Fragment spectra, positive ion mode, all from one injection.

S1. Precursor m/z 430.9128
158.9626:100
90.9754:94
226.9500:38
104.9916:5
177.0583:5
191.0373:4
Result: Likely inorganic or metal-containing ion. It comes off at 0.2 min.

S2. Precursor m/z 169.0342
141.0393:100 <C4H5N4O2+ loss of CO>
96.0180:80 <C3H2N3O+ loss of C2H3NO2>
152.0076:70
169.0333:49 <C5H5N4O3+ precursor>
126.0275:46 <C4H4N3O2+ loss of HNCO>
98.0334:19 <C3H4N3O+ loss of C2HNO2>
124.0125:18 <C4H2N3O2+ loss of CH3NO>
123.0787:12
142.0402:10
70.0389:10
81.0686:9
151.0198:8
69.0077:7 <C2HN2O+ loss of C3H4N2O2>
153.0105:7
Result: [M+H]+ of C5H4N4O3, probably Uric acid, O=c1[nH]c(=O)c2[nH]c(O)nc2[nH]1. Likely class: Imidazopyrimidines. It comes off at 0.3 min.
Ranked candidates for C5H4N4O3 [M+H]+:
- Uric acid, O=c1[nH]c(=O)c2[nH]c(O)nc2[nH]1, p=0.85
- 2,4-dihydro-1H-pyrazolo[4,3-d]pyrimidine-3,5,7-trione, O=c1[nH]c(=O)c2[nH][nH]c(=O)c2[nH]1, p=0.04
- something else, p=0.11

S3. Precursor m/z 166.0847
120.0794:100 <C8H10N+ loss of CH2O2>
103.0529:98 <C8H7+ loss of CH5NO2>
91.0535:11 <C7H7+ loss of C2H5NO2>
121.0826:11
104.0562:11
93.0690:9 <C7H9+ loss of C2H3NO2>
77.0374:8 <C6H5+ loss of C3H7NO2>
79.0536:6 <C6H7+ loss of C3H5NO2>
Result: Likely formula C9H11NO2 ([M+H]+, ion C9H12NO2+). It comes off at 0.5 min.
Ranked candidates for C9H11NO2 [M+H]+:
- Phenylalanine, NC(Cc1ccccc1)C(=O)O, p=0.30
- something else, p=0.70

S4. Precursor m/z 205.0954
118.0635:100 <C8H8N+ (*c1c[nH]c2ccccc12)>
146.0583:88 <C9H8NO+ loss of C2H5NO>
143.0710:44
144.0786:37 <C10H10N+ loss of CH3NO2>
132.0794:30 <C9H10N+ (*Cc1c[nH]c2ccccc12)>
142.0634:27 <C10H8N+ loss of CH5NO2>
115.0530:22 <C9H7+ loss of C2H6N2O2>
170.0585:19 <C11H8NO+ loss of H2O + NH3>
159.0895:16 <C10H11N2+ tryptophan immonium>
188.0688:14 <C11H10NO2+ loss of NH3>
117.0573:14
130.0634:13 <C9H8N+ indolylmethyl (quinolinium)>
147.0623:11
119.0663:9
Result: [M+H]+ of C11H12N2O2, probably Tryptophan, NC(Cc1c[nH]c2ccccc12)C(=O)O. Likely class: Indoles and derivatives. It comes off at 0.9 min.
Ranked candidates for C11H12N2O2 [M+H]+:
- Tryptophan, NC(Cc1c[nH]c2ccccc12)C(=O)O, p=0.72
- something else, p=0.28

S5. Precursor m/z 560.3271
133.0862:100 <C6H13O3+>
89.0587:77 <C4H9O2+>
155.0682:35 <C8H11O3+>
209.0769:27
137.0526:24
199.0981:24
120.0790:22 <C8H10N+>
543.3029:21 <C24H47O13+ loss of NH3>
99.0442:20 <C5H7O2+>
277.1012:20
87.0435:19 <C4H7O2+>
309.1276:19
335.1055:19
157.0143:18
Result: Ion formula probably C24H50NO13+. This scan alone may not settle the call. It comes off at 3.7 min.

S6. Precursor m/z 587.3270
133.0847:100 <C6H13O3+>
89.0588:69 <C4H9O2+>
155.0690:48 <C8H11O3+>
99.0427:45 <C5H7O2+>
111.0438:34 <C6H7O2+>
87.0433:26 <C4H7O2+>
177.1111:22 <C8H17O4+>
125.0581:22 <C7H9O2+>
173.0791:18 <C8H13O4+>
585.2893:18
137.0566:16
209.0776:13
195.1224:12 <C8H19O5+>
558.0134:9
Result: Likely formula C26H50O14 ([M+H]+, ion C26H51O14+). It comes off at 3.8 min.

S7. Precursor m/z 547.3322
89.0588:100 <C4H9O2+ (*CCOCCO)>
133.0846:95 <C6H13O3+ (*CCOCCOCCO)>
177.1107:38 <C8H17O4+ (*CCOCCOCCOCCO)>
87.0432:9 <C4H7O2+>
209.0771:5
221.1341:5 <C10H21O5+ (*CCOCCOCCOCCOCCO)>
175.0945:5 <C8H15O4+>
Result: [M+H]+ of C24H50O13, probably dodecaethylene glycol, OCCOCCOCCOCCOCCOCCOCCOCCOCCOCCOCCOCCO. Likely class: Organooxygen compounds. It comes off at 3.8 min.
Ranked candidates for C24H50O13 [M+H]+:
- dodecaethylene glycol, OCCOCCOCCOCCOCCOCCOCCOCCOCCOCCOCCOCCO, p=0.82
- something else, p=0.18

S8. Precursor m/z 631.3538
133.0843:100 <C6H13O3+>
89.0591:55 <C4H9O2+>
155.0689:36 <C8H11O3+>
87.0433:27 <C4H7O2+>
177.1099:26 <C8H17O4+>
111.0433:18 <C6H7O2+>
173.0801:17 <C8H13O4+>
125.0582:15 <C7H9O2+>
99.0427:15 <C5H7O2+>
131.0699:10 <C6H11O3+>
629.3176:10
195.1193:9 <C8H19O5+>
199.0958:8 <C10H15O4+>
134.0882:8
Result: Likely formula C28H54O15 ([M+H]+, ion C28H55O15+). It comes off at 3.9 min.
Ranked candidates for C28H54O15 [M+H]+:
- OCCOCCOCCOCCOCCOCCOC1COC2C(OCCOCCOCCOCCOCCO)COC12 (in silico), p=0.05
- O=C(O)CCCCC(=O)OCCOCCOCCOCCOCCOCCOCCOCCOCCOCCOCCO, p=0.04
- O=C(CCCCC(=O)OCCOCCOCCOCCOCCOCCO)OCCOCCOCCOCCOCCO (in silico), p=0.03
- something else, p=0.88

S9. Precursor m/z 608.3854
133.0846:100 <C6H13O3+ (*CCOCCOCCO)>
89.0589:56 <C4H9O2+ (*CCOCCO)>
177.1102:39 <C8H17O4+ (*CCOCCOCCOCCO)>
591.3568:17 <C26H55O14+ loss of NH3>
131.0674:12 <C6H11O3+>
608.3880:8
221.1350:6 <C10H21O5+ (*CCOCCOCCOCCOCCO)>
87.0416:5 <C4H7O2+>
90.0607:5
547.3351:5
397.2375:4
265.1590:4 <C19H21O+>
Result: [M+NH4]+ of C26H54O14, probably HO-PEG13-OH, OCCOCCOCCOCCOCCOCCOCCOCCOCCOCCOCCOCCOCCO. It comes off at 3.9 min.
Ranked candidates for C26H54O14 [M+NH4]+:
- HO-PEG13-OH, OCCOCCOCCOCCOCCOCCOCCOCCOCCOCCOCCOCCOCCO, p=0.84
- something else, p=0.16

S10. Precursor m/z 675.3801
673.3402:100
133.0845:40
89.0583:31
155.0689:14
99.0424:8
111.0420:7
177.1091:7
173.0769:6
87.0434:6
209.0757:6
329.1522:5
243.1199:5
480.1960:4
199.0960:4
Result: Ion formula probably C30H59O16+. This scan alone may not settle the call. It comes off at 4.0 min.

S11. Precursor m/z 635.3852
133.0845:100 <C6H13O3+ (*CCOCCOCCO)>
89.0588:96 <C4H9O2+ (*CCOCCO)>
177.1107:29 <C8H17O4+ (*CCOCCOCCOCCO)>
329.1545:14
223.0930:11 <C12H15O4+>
357.1589:10
134.0889:10
175.0961:9 <C8H15O4+>
323.1450:7 <C17H23O6+>
341.1160:7
209.0754:6
197.0758:6
87.0430:6 <C4H7O2+>
182.0869:6
Result: [M+H]+ of C28H58O15, probably HO-PEG14-OH, OCCOCCOCCOCCOCCOCCOCCOCCOCCOCCOCCOCCOCCOCCO. Likely class: Organooxygen compounds. It comes off at 4.0 min.
Ranked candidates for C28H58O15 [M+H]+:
- HO-PEG14-OH, OCCOCCOCCOCCOCCOCCOCCOCCOCCOCCOCCOCCOCCOCCO, p=0.79
- something else, p=0.21

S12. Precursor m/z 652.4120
133.0846:100 <C6H13O3+ (*CCOCCOCCO)>
89.0591:66 <C4H9O2+ (*CCOCCO)>
177.1102:62 <C8H17O4+ (*CCOCCOCCOCCO)>
635.3827:20 <C28H59O15+ loss of NH3>
175.1049:20
209.0753:14
652.4138:12
221.1370:12 <C10H21O5+ (*CCOCCOCCOCCOCCO)>
341.1561:10 <C17H25O7+>
309.1876:8 <C14H29O7+ (*CCOCCOCCOCCOCCOCCOCCO)>
337.1231:8
395.1741:8
129.0997:7
297.1302:7 <C15H21O6+>
Result: [M+NH4]+ of C28H58O15, probably HO-PEG14-OH, OCCOCCOCCOCCOCCOCCOCCOCCOCCOCCOCCOCCOCCOCCO. Likely class: Organooxygen compounds. It comes off at 4.0 min.
Ranked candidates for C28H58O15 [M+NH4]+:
- HO-PEG14-OH, OCCOCCOCCOCCOCCOCCOCCOCCOCCOCCOCCOCCOCCOCCO, p=0.81
- something else, p=0.19

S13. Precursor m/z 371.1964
89.0590:100
99.0424:100 <C5H7O2+>
305.1550:92
331.1730:79
349.1811:77
303.1411:75
347.1668:69
287.1442:55
87.0421:48 <C4H7O2+>
111.0424:46 <C6H7O2+>
259.1131:42
261.1324:41
69.0330:40 <C4H5O+>
155.0677:34 <C8H11O3+>
Result: Ion formula probably C21H27N2O4+. Another ion of the same compound would help confirm this. It comes off at 4.0 min.

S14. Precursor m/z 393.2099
391.1931:100
89.0590:84 <C4H9O2+>
305.1574:76
349.1831:67
375.1990:58 <C16H32NaO8+ loss of H2O>
303.1399:58
347.1683:57 <C14H28NaO8+ loss of C2H6O>
99.0447:52 <C5H7O2+>
331.1685:42
111.0434:32 <C6H7O2+>
139.0050:32
87.0426:24 <C4H7O2+>
287.1421:23 <C12H24NaO6+ loss of C4H10O3>
69.0347:22 <C4H5O+>
Result: Ion formula probably C16H34NaO9+. It comes off at 4.1 min.

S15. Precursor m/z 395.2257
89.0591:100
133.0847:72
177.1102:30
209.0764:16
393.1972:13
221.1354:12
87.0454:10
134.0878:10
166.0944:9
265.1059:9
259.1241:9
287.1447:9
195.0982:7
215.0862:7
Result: Likely magnesium adduct ion: MgC18H33N3O5+. It comes off at 4.2 min.

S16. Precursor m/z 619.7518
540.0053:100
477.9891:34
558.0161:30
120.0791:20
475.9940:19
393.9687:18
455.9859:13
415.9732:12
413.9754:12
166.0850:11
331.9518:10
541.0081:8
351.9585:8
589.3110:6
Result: Likely inorganic or metal-containing ion. It comes off at 4.3 min.

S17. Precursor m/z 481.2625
89.0590:100 <C4H9O2+ (*CCOCCO)>
133.0839:85 <C6H13O3+ (*CCOCCOCCO)>
393.2083:58
391.1925:52
435.2154:48 <C18H36NaO10+ loss of C2H6O>
479.2464:47
437.2296:45
99.0426:43
481.2611:39 <C20H42NaO11+ precursor>
111.0425:38
463.2499:28 <C20H40NaO10+ loss of H2O>
69.0323:27
349.1801:26 <C14H30NaO8+ loss of C6H12O3>
347.1620:25 <C14H28NaO8+ loss of C6H14O3>
Result: [M+Na]+ of C20H42O11, probably decaethylene glycol, OCCOCCOCCOCCOCCOCCOCCOCCOCCOCCO. It comes off at 4.3 min.
Ranked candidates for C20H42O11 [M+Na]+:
- decaethylene glycol, OCCOCCOCCOCCOCCOCCOCCOCCOCCOCCO, p=0.81
- something else, p=0.19

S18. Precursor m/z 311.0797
156.0753:100 <C6H10N3O2+ loss of C6H5NO2S>
108.0432:41 <C6H6NO+>
156.0099:33 <C6H6NO2S+ loss of C6H9N3O2>
92.0486:21 <C6H6N+>
311.0797:12 <C12H15N4O4S+ precursor>
154.0594:11 <C6H8N3O2+ loss of C6H7NO2S>
218.0212:9 <C6H8N3O4S+ loss of C6H7N>
245.1020:9 <C12H13N4O2+ loss of H2O2S>
173.0570:9
157.0780:6
155.0667:5
230.0785:4
141.0515:4
Result: Likely Sulfadimethoxine, COc1cc(NS(=O)(=O)c2ccc(N)cc2)nc(OC)n1 or a close isomer (C12H14N4O4S, [M+H]+). This scan alone may not settle the call. It comes off at 4.4 min.
Ranked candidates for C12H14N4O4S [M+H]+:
- Sulfadimethoxine, COc1cc(NS(=O)(=O)c2ccc(N)cc2)nc(OC)n1, p=0.27
- Sulfadoxine, COc1ncnc(NS(=O)(=O)c2ccc(N)cc2)c1OC, p=0.08
- sulphamoprine, COc1cc(OC)nc(NS(=O)(=O)c2ccc(N)cc2)n1, p=0.03
- something else, p=0.62

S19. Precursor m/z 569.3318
133.0846:100 <C6H13O3+>
89.0586:77 <C4H9O2+>
177.1114:28 <C8H17O4+>
481.2642:27
87.0434:21 <C4H7O2+>
525.2880:18
137.0576:17
155.0686:15 <C8H11O3+>
111.0424:14 <C6H7O2+>
437.2358:14 <C20H37O10+ loss of C10H12>
123.0404:12
113.0576:11 <C6H9O2+>
181.0832:11
243.1196:10 <C12H19O5+>
Result: Ion formula probably C30H49O10+. This scan alone may not settle the call. It comes off at 4.7 min.

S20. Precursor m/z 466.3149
412.2830:100 <C26H38NO3+ loss of 3 H2O>
337.2520:82
319.2402:45 <C24H31+ loss of C2H13NO6>
413.2900:34
213.1622:31 <C16H21+>
158.0788:28 <C7H12NO3+ (*C(C)CCC(=O)NCC(=O)O)>
209.1306:26 <C16H17+>
338.2545:25
227.1423:23 <C16H19O+>
199.1463:18 <C15H19+>
147.1156:16 <C11H15+>
227.1773:16 <C17H23+>
320.2408:14
159.1149:14 <C12H15+>
Result: [M+H]+ of C26H43NO6, probably glycocholic acid, CC(CCC(=O)NCC(=O)O)C1CCC2C3C(O)CC4CC(O)CCC4(C)C3CC(O)C12C. Likely class: Steroids and steroid derivatives. It comes off at 5.3 min.
Ranked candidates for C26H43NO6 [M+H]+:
- glycocholic acid, CC(CCC(=O)NCC(=O)O)C1CCC2C3C(O)CC4CC(O)CCC4(C)C3CC(O)C12C, p=0.84
- something else, p=0.16

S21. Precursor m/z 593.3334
180.1009:100 <C10H14NO2+>
303.1694:44
343.1656:15
304.1749:15
181.1031:13
123.0399:12
468.2467:9
301.1503:9
344.1748:8
197.0786:8
181.0826:7
255.1205:7
97.0647:7 <C6H9O+>
295.1526:6
Result: [M+H]+ of C33H44N4O6; best candidate, uncertain: Urobilinogen, CCC1=C(C)C(Cc2[nH]c(Cc3[nH]c(CC4NC(=O)C(C)=C4CC)c(C)c3CCC(=O)O)c(CCC(=O)O)c2C)NC1=O. Likely class: Tetrapyrroles and derivatives. It comes off at 5.8 min.
Ranked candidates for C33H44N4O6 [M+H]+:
- Urobilinogen, CCC1=C(C)C(Cc2[nH]c(Cc3[nH]c(CC4NC(=O)C(C)=C4CC)c(C)c3CCC(=O)O)c(CCC(=O)O)c2C)NC1=O, p=0.57
- CCC1=C(C)C(Cc2[nH]c(Cc3[nH]c(CC4NC(=O)C(CC)=C4C)c(C)c3CCC(=O)O)c(CCC(=O)O)c2C)NC1=O, p=0.06
- something else, p=0.37

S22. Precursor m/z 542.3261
184.0727:100
104.1064:12 <C5H14NO+>
542.3293:11
123.0405:10
185.0755:9
86.0963:8 <C5H12N+>
524.3151:7 <C28H47NO6P+ loss of H2O>
237.1081:7
123.0793:6
181.0822:5
124.9983:5 <C2H6O4P+>
197.0783:5
295.1532:4
Result: Likely formula C28H48NO7P ([M+H]+, ion C28H49NO7P+). Likely class: Glycerophospholipids. It comes off at 6.5 min.

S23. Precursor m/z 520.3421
184.0728:100
104.1063:23 <C5H14NO+>
520.3421:14
124.9990:7 <C2H6O4P+>
185.0756:6
86.0960:5 <C5H12N+>
502.3301:4 <C26H49NO6P+ loss of H2O>
Result: Likely formula C26H50NO7P ([M+H]+, ion C26H51NO7P+). It comes off at 6.8 min.

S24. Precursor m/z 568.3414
184.0728:100
104.1066:26 <C5H14NO+>
568.3425:21
507.2484:14
124.9996:7 <C2H6O4P+>
185.0750:7
550.3331:6
181.0844:5
209.0778:5
86.0964:5 <C5H12N+>
123.0411:4
508.2525:4
Result: Probably LPC 22:6, C30H50NO7P, as [M+H]+. It comes off at 6.8 min.

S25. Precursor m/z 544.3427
184.0730:100
104.1063:22 <C5H14NO+>
544.3416:13 <C28H51NO7P+ precursor>
185.0760:5
124.9993:5 <C2H6O4P+>
86.0961:5 <C5H12N+>
483.2498:5
Result: Probably LPC 20:4, C28H50NO7P, as [M+H]+. It comes off at 6.8 min.

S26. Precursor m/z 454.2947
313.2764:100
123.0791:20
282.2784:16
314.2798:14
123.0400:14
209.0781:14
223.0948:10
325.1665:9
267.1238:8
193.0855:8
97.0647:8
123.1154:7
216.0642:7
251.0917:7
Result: Ion formula probably C21H45NO7P+. It comes off at 6.9 min.

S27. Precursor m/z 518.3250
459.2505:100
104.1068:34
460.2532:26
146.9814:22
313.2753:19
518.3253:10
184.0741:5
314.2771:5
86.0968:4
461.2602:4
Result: Ion formula C24H50NNaO7P+; adduct and structure open. It comes off at 7.0 min.

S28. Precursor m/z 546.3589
184.0730:100
104.1065:21 <C5H14NO+>
546.3580:17
124.9995:6 <C2H6O4P+>
86.0959:5 <C5H12N+>
185.0759:5
528.3476:4
Result: Probably LPC 20:3, C28H52NO7P, as [M+H]+. It comes off at 7.0 min.

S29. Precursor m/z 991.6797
496.3428:100
497.3494:23
184.0751:19 <C12H10NO+>
991.6767:12
104.1069:11 <C5H14NO+>
478.3295:8
518.3247:6
498.3444:4
181.0829:4
123.0412:4
Result: Ion formula C48H101N2O14P2+; adduct and structure open. This scan alone may not settle the call. It comes off at 7.0 min.

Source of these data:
Source given for the study: Homo sapiens
Mass spectrometer: maXis
Preparation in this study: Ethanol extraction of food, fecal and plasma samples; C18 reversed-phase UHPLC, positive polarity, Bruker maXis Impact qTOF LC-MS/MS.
Extract: ethanol
Method: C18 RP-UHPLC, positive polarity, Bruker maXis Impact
Title: CIAO C18-LC-MS/MS Positive Polarity
Repository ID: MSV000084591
